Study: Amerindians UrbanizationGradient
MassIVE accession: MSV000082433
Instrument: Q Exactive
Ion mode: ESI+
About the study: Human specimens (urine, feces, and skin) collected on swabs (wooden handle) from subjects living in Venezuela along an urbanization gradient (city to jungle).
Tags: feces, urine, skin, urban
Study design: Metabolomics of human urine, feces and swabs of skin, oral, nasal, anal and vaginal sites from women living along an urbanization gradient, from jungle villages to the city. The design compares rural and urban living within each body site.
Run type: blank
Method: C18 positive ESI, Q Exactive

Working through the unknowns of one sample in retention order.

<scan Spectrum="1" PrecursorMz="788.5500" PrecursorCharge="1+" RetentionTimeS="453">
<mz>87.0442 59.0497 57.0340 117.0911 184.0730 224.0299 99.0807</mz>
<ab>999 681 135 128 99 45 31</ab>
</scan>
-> Fragments with one fitting formula: 117.0911 C6H13O2+, 87.0442 C4H7O2+, 59.0497 C3H7O+, 57.0340 C3H5O+. Formula: undetermined. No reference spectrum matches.

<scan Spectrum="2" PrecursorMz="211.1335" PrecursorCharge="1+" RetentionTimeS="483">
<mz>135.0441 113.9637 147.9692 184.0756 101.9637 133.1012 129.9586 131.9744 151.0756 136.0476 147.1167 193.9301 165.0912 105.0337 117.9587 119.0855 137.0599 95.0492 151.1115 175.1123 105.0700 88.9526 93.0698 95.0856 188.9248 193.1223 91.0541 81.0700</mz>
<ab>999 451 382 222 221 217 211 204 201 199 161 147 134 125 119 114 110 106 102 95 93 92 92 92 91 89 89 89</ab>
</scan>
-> Ion C12H19O3+, likely [M+H]+ of C12H18O3; structure open. Much of the strong signal is not assigned to this ion.

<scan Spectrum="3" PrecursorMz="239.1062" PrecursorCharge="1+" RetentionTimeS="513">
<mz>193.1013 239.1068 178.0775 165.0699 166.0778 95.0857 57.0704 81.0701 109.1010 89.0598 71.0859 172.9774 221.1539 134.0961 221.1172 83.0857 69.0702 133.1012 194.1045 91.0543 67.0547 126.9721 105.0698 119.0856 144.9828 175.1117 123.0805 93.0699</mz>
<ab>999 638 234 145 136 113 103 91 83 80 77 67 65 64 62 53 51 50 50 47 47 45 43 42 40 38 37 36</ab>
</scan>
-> Ion C16H15O2+, likely [M+H]+ of C16H14O2; structure open.
Annotated peaks: 57.0704 C4H9+; 67.0547 C5H7+; 69.0702 C5H9+; 81.0701 C6H9+; 91.0543 C7H7+; 105.0698 C8H9+; 119.0856 C9H11+; 165.0699 C13H9+ (loss of C3H6O2); 166.0778 C13H10+•; 178.0775 C14H10+•; 193.1013 C15H13+ (loss of CH2O2); 239.1068 C16H15O2+ precursor
Chance of each structure: 0.13 Cicloprofen, CC(C(=O)O)c1ccc2c(c1)Cc1ccccc1-2 as [M+H]+; 0.05 2-[4-[hydroxy(phenyl)methyl]phenyl]propanoic acid, CC(C(=O)O)c1ccc(C(O)c2ccccc2)cc1 as [M+H-H2O]+; 0.82 not listed

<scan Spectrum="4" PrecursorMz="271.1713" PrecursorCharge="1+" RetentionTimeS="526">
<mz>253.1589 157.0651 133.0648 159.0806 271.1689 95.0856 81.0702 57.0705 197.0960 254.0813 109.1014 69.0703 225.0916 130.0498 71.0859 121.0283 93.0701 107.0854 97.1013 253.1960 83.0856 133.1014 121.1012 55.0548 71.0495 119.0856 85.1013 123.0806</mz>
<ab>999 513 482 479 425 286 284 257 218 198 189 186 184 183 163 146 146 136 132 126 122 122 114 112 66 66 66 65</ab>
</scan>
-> Fragments with one fitting formula: 133.1014 C10H13+, 123.0806 C8H11O+, 121.1012 C9H13+, 119.0856 C9H11+, 109.1014 C8H13+, 107.0854 C8H11+, 97.1013 C7H13+, 95.0856 C7H11+, 93.0701 C7H9+, 85.1013 C6H13+, 83.0856 C6H11+, 81.0702 C6H9+, 71.0859 C5H11+, 71.0495 C4H7O+, 69.0703 C5H9+, 57.0705 C4H9+, 55.0548 C4H7+. Formula: undetermined. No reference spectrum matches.

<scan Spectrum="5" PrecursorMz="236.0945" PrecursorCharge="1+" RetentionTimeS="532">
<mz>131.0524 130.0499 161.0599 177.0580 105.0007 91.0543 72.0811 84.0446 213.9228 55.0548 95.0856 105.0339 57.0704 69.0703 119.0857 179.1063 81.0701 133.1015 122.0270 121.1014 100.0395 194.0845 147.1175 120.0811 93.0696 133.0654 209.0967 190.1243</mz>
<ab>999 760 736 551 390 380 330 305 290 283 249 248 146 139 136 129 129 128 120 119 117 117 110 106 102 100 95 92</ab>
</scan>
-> Precursor loses C2H2O to 194.0845. Fragments with one fitting formula: 147.1175 C11H15+, 133.1015 C10H13+, 130.0499 C5H8NO3+, 121.1014 C9H13+, 120.0811 C8H10N+, 119.0857 C9H11+, 100.0395 C4H6NO2+, 95.0856 C7H11+, 93.0696 C7H9+, 91.0543 C7H7+, 84.0446 C4H6NO+, 81.0701 C6H9+, 72.0811 C4H10N+, 69.0703 C5H9+, 57.0704 C4H9+, 55.0548 C4H7+. Formula: undetermined. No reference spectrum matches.
